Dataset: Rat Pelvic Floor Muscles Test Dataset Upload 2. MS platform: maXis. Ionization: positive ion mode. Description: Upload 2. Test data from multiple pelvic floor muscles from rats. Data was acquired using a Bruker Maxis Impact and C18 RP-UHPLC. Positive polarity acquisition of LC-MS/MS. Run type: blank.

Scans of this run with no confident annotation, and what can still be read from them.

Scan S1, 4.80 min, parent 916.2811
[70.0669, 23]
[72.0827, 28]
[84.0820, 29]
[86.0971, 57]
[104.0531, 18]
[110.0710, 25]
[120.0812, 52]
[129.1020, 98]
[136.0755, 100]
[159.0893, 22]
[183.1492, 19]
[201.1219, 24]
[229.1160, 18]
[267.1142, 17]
By mass alone: 136.0755 C8H10NO+, 129.1020 C6H13N2O+, 110.0710 C5H8N3+. Possible markers: 136.0755 (tyrosine immonium), 110.0710 (histidine immonium).

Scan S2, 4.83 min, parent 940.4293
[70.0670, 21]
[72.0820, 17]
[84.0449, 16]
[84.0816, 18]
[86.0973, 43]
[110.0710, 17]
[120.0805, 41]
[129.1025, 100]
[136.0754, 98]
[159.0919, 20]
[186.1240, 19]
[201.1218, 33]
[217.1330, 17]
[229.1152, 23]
By mass alone: 159.0919 C10H11N2+, 136.0754 C8H10NO+, 129.1025 C6H13N2O+, 120.0805 C8H10N+, 110.0710 C5H8N3+. Possible markers: 159.0919 (tryptophan immonium), 136.0754 (tyrosine immonium), 120.0805 (phenylalanine immonium).

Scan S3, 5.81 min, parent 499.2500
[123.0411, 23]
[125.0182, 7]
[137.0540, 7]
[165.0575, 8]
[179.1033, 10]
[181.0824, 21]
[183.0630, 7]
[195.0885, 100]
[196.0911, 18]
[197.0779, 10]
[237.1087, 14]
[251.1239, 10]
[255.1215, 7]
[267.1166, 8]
No confident match or formula.

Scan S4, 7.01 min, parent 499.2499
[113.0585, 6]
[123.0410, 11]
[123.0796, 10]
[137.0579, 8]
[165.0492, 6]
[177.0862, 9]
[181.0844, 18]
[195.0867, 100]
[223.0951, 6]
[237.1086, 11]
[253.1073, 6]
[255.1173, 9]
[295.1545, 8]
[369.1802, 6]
Unknown.

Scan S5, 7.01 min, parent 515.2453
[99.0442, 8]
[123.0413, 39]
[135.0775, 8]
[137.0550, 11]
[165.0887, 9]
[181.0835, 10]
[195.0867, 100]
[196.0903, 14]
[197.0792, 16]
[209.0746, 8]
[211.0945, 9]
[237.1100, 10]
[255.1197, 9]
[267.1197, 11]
By mass alone: 99.0442 C5H7O2+.

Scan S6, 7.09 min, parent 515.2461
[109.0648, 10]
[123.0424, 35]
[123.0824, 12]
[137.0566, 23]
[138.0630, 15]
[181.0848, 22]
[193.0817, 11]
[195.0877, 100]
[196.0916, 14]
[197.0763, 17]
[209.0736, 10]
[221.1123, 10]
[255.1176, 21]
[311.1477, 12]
Best ion formula, uncertain: C21H35N6O9+. The call may need more than this one scan. Estimated probability 0.66.
Peak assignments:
- 109.0648 = C7H9O+
- 221.1123 = C8H17N2O5+
- 311.1477 = C16H23O6+

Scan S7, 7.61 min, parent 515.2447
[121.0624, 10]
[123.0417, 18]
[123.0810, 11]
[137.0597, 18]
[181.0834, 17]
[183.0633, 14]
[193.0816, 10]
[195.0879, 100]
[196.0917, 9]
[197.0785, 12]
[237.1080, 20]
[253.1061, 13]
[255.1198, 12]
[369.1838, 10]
Best ion formula, uncertain: C21H35N6O9+. The call may need more than this one scan. Estimated probability 0.76.
Peak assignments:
- 123.0810 = C8H11O+
- 253.1061 = C13H17O5+

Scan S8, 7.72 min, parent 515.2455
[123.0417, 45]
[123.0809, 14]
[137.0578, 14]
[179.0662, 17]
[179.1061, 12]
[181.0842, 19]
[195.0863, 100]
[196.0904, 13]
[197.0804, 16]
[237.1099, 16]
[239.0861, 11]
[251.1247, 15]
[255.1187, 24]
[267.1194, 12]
Best ion formula, uncertain: C21H35N6O9+. The call may need more than this one scan. Estimated probability 0.76.
Peak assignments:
- 123.0809 = C8H11O+
- 179.1061 = C11H15O2+
- 251.1247 = C10H15N6O2+

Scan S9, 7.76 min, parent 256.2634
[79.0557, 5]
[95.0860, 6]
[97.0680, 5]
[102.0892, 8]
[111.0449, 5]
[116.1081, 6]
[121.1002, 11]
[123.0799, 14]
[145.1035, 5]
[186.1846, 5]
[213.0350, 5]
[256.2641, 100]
Ion formula C16H34NO+; adduct and structure open. A better scan would help confirm this.

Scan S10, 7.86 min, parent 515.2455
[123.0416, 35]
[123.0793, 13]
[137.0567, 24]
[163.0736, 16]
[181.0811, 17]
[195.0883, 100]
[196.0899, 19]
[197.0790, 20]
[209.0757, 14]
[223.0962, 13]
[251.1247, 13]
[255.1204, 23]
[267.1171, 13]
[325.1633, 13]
Best ion formula, uncertain: C21H35N6O9+. The call may need more than this one scan. Estimated probability 0.72.
Peak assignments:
- 123.0793 = C6H9N3+•
- 163.0736 = C8H9N3O+•
- 251.1247 = C10H15N6O2+

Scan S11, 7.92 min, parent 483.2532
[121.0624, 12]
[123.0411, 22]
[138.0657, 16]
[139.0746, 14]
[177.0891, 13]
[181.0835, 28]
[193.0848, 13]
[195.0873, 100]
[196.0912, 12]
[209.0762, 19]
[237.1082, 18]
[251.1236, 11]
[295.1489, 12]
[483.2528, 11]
By mass alone: 138.0657 C6H8N3O+.

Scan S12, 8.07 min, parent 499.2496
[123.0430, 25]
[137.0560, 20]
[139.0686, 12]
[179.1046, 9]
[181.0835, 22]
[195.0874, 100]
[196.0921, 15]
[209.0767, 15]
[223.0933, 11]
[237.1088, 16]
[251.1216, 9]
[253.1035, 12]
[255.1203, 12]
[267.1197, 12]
Unassigned.

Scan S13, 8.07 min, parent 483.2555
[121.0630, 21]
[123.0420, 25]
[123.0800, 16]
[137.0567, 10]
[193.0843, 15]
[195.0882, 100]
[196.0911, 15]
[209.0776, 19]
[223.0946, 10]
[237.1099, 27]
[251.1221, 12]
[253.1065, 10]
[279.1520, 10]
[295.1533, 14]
By mass alone: 123.0800 C8H11O+.

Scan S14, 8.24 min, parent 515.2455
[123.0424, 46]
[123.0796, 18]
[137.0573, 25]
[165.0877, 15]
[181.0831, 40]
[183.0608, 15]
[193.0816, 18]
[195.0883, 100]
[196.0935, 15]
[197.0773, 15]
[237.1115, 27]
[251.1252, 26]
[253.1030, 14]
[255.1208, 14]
Best ion formula, uncertain: C21H35N6O9+. The call may need more than this one scan. Estimated probability 0.70.
Peak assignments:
- 123.0796 = C8H11O+
- 251.1252 = C10H15N6O2+
- 253.1030 = C8H17N2O7+

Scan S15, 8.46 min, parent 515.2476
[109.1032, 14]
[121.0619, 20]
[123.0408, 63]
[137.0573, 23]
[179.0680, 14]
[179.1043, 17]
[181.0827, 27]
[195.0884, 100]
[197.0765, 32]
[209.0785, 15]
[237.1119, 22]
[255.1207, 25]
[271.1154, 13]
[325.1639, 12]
No annotation.

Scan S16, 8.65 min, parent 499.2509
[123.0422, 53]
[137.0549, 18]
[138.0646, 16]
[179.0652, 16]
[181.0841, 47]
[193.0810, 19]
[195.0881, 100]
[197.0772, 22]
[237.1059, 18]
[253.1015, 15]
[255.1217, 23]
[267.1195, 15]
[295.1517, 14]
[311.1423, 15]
Best ion formula, uncertain: C23H40NaO10+.

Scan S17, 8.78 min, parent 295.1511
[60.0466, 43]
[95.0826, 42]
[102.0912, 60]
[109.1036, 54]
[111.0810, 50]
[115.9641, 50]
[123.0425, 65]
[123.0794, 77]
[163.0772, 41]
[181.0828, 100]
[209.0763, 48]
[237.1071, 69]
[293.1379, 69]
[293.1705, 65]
Best ion formula, uncertain: C14H24NaO5+. The call may need more than this one scan.

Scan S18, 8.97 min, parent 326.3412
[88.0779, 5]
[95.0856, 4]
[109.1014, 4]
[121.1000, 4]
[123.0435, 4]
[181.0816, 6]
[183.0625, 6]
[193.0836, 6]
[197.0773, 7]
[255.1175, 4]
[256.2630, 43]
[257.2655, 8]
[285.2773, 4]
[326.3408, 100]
[M+H]+ of C21H43NO; a weak lead is amylamine-C16:0, CCCCCCCCCCCCCCCC(=O)NCCCCC or something close to it. Estimated probability 0.56.
Peak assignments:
- 95.0856 = C7H11+
- 109.1014 = C8H13+
- 256.2630 = C16H34NO+ loss of C5H10
- 326.3408 = C21H44NO+ precursor

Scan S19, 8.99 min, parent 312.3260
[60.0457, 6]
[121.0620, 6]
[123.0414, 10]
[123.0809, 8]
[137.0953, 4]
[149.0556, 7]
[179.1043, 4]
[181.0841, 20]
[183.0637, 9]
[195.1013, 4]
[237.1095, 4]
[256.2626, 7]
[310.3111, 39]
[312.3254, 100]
Likely formula C20H41NO ([M+H]+, ion C20H42NO+).

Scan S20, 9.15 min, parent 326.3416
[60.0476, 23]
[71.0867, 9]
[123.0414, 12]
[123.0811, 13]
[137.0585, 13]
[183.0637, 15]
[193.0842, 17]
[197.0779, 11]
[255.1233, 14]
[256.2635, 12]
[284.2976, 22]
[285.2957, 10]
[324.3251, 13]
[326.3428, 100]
Best ion formula, uncertain: C21H44NO+. A better scan would help confirm this.

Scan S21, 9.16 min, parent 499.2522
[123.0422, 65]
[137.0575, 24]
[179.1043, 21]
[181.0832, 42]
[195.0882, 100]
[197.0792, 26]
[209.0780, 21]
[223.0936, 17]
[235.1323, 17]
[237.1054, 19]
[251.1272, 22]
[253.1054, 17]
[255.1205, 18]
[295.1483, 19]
Best ion formula, uncertain: C23H40NaO10+. Estimated probability 0.52.
Peak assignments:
- 179.1043 = C9H16NaO2+
- 235.1323 = C14H19O3+
- 251.1272 = C14H19O4+

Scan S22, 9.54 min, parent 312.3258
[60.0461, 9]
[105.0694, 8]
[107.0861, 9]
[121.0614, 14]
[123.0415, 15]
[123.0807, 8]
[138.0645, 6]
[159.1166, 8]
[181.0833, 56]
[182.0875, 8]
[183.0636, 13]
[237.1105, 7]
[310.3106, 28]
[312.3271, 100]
Best ion formula, uncertain: C20H42NO+. A better scan would help confirm this.

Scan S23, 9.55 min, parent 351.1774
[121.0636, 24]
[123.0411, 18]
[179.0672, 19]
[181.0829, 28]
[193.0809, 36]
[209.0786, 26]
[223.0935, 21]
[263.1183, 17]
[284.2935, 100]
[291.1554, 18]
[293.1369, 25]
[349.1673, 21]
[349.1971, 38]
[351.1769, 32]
Best ion formula, uncertain: C17H28NaO6+. The call may need more than this one scan.

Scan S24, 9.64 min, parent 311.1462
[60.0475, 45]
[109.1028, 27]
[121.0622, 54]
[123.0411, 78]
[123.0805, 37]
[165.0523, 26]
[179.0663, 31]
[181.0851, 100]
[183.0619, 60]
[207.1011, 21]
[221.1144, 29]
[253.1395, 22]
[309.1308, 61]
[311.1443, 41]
Best ion formula, uncertain: C14H24NaO6+. The call may need more than this one scan. Estimated probability 0.66.
Peak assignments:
- 123.0805 = C8H11O+
- 207.1011 = C12H15O3+
- 221.1144 = C11H18NaO3+ loss of C3H6O3
- 311.1443 = C14H24NaO6+ precursor

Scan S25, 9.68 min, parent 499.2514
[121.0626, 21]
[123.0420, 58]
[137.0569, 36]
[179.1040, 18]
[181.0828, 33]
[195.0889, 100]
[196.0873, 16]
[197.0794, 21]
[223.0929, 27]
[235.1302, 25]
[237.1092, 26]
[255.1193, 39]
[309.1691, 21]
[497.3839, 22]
Best ion formula, uncertain: C23H40NaO10+. Estimated probability 0.52.
Peak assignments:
- 179.1040 = C9H16NaO2+
- 196.0873 = C14H12O+•
- 235.1302 = C12H20NaO3+
- 309.1691 = C17H25O5+

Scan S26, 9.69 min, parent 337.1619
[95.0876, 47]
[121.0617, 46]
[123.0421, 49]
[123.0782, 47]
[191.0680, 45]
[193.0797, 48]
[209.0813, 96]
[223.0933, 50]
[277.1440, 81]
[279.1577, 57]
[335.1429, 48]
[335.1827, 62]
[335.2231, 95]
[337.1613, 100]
Unassigned.

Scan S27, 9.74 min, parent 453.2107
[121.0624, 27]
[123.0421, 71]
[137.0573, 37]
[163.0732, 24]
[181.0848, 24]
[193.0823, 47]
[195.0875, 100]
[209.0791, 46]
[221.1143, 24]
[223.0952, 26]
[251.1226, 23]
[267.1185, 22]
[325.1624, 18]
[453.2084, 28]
Not annotated.

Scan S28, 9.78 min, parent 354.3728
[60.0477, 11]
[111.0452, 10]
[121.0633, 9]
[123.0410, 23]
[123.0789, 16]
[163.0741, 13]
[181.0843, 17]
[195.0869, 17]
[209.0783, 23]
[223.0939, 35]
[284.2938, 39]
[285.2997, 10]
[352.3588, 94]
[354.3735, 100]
Ion formula C23H48NO+; adduct and structure open. A better scan would help confirm this.

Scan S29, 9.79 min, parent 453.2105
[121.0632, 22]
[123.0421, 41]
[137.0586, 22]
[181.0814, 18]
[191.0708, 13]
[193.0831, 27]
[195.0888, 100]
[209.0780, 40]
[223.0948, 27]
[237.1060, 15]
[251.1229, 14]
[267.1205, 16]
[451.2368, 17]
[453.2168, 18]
Unknown.
